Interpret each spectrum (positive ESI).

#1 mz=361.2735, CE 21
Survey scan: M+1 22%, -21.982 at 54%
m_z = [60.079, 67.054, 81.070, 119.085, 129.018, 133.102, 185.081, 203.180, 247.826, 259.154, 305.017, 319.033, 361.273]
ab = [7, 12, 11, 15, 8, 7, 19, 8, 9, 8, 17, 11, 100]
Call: Ion formula probably C23H37O3+. Retention time: 4.0 min.

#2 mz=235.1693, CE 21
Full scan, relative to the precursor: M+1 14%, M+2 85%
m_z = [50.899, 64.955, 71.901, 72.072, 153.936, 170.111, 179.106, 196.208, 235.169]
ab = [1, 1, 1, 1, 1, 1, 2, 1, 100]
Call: Ion formula probably C15H23O2+. Retention time: 4.0 min.

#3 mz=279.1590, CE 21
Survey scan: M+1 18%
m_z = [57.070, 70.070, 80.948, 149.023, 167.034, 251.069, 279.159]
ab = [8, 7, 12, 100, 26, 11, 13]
assignment = ["C4H9+", "", "", "C8H5O3+ (C8H18O lost)", "C8H7O4+ (C8H16 lost)", "", "C16H23O4+ precursor"]
Call: [M+H]+ of C16H22O4; best candidate, uncertain: MEHP, CCCCC(CC)COC(=O)c1ccccc1C(=O)O. Likely class: Benzene and substituted derivatives. Retention time: 4.0 min.
Possible structures for C16H22O4 [M+H]+ (probability): MEHP, CCCCC(CC)COC(=O)c1ccccc1C(=O)O 0.65; Octyl hydrogen phthalate, CCCCCCCCOC(=O)c1ccccc1C(=O)O 0.04; not listed 0.31

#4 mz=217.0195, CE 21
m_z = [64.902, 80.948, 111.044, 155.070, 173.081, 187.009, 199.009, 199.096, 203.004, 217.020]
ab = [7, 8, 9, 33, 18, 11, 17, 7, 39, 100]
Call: Neutral losses: H2O to 199.009, CH2O to 187.009. Retention time: 4.0 min.

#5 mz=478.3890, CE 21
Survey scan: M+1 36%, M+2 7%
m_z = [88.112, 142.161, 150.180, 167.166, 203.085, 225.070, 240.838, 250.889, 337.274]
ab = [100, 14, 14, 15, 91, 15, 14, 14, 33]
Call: Ion formula probably C29H52NO4+. Retention time: 4.0 min.

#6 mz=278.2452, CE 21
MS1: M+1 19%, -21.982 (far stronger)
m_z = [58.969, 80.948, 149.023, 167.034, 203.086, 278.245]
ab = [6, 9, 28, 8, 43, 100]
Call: Ion formula probably C16H33NNaO+. This ion alone may not settle the call. Retention time: 4.0 min.

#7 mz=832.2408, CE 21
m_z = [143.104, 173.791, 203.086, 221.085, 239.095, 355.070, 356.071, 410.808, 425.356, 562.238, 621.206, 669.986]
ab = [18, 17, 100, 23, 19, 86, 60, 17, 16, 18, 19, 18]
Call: Reads as siloxane background ion. A better scan would help confirm this. Retention time: 4.0 min.

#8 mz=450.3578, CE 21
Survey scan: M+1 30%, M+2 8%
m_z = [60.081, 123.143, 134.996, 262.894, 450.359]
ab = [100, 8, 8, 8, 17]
assignment = ["C3H10N+", "", "", "", "C27H48NO4+ precursor"]
Call: Ion formula probably C27H48NO4+. Retention time: 4.0 min.

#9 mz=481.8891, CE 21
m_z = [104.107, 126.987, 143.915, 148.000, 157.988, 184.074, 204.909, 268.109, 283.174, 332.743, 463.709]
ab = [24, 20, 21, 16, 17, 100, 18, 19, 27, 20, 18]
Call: Reads as inorganic or metal-containing ion. A better scan would help confirm this. The spectrum may be mixed. Retention time: 4.1 min.

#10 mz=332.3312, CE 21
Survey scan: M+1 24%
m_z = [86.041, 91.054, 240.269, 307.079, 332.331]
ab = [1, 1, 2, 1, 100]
assignment = ["", "C7H7+", "C16H34N+ (C7H8 lost)", "", "C23H42N+ precursor"]
Call: Tentatively Benzyl-dimethyl-tetradecylammonium, CCCCCCCCCCCCCC[N+](C)(C)Cc1ccccc1 or a related isomer (C23H42N, [M]+). Likely class: Benzene and substituted derivatives. Retention time: 4.1 min.
Possible structures (probability): Benzyl-dimethyl-tetradecylammonium, CCCCCCCCCCCCCC[N+](C)(C)Cc1ccccc1 as [M]+ 0.60; N-benzyl-14-methylpentadecan-1-amine, CC(C)CCCCCCCCCCCCCNCc1ccccc1 as [M+H]+ 0.06; N-benzylhexadecan-1-amine, CCCCCCCCCCCCCCCCNCc1ccccc1 as [M+H]+ 0.05; not listed 0.29

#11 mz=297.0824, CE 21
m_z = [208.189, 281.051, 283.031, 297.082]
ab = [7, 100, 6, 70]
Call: Reads as siloxane background ion. A better scan would help confirm this. Retention time: 4.0 min.

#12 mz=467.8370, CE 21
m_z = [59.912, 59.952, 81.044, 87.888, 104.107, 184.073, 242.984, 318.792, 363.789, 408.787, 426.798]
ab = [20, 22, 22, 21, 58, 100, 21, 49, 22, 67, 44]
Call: Reads as inorganic or metal-containing ion. A better scan would help confirm this. The spectrum may be mixed. Retention time: 4.0 min.

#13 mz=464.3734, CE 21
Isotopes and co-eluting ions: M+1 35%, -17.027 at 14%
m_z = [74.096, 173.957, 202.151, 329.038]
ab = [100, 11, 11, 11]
assignment = ["C4H12N+", "", "", ""]
Call: Ion formula probably C28H50NO4+. Likely class: Steroids and steroid derivatives. Retention time: 4.0 min.

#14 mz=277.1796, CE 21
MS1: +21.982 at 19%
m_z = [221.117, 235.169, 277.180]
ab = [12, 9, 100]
assignment = ["C13H17O3+ (C4H8 lost)", "C15H23O2+ (C2H2O lost)", "C17H25O3+ precursor"]
Call: The ion is C17H25O3+. A better scan would help confirm this. Retention time: 4.0 min.

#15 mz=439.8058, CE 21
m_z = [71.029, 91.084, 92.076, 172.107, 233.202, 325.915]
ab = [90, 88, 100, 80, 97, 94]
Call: Reads as inorganic or metal-containing ion. A better scan would help confirm this. Retention time: 4.0 min.

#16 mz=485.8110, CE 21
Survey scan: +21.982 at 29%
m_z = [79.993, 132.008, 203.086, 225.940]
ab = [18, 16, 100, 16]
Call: Reads as inorganic or metal-containing ion. A better scan would help confirm this. Retention time: 4.0 min.

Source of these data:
Sample origin: Homo sapiens; human cytomegalovirus
Acquired on: Thermo Orbitrap Exploris 240
Material: cultured primary fibroblast cells
Dose: 100 ug/mL
Time: 72 hours post infection
Treatment: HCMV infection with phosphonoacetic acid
Strain: primary human foreskin fibroblasts (HFF)
Method: positive mode, reversed phase C18
Title: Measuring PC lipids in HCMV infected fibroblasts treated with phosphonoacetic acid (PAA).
